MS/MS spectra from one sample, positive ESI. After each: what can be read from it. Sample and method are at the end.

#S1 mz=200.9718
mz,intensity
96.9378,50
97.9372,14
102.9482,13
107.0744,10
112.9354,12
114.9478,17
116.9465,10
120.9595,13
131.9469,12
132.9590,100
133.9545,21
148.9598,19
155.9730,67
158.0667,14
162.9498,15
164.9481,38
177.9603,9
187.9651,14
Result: Likely inorganic or metal-containing ion. RT 730 s.

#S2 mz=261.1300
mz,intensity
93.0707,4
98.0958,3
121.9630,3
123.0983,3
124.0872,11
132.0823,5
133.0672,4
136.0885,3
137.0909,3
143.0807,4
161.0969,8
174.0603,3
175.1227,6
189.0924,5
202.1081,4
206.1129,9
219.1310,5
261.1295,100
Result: No confident match or formula. RT 727 s.

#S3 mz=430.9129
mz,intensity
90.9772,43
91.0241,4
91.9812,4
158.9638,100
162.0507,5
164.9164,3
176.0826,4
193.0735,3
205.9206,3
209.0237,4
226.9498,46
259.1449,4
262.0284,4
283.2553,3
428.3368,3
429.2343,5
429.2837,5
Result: Likely salt cluster ion: C6H6O12Na7+. RT 728 s.

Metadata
MS platform: impact
Run type: blank
Method: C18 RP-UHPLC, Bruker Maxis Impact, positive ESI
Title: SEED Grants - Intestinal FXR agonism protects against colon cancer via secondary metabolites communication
Keywords: SEED Grants, Mouse, GNPS, Metabolomics
Repository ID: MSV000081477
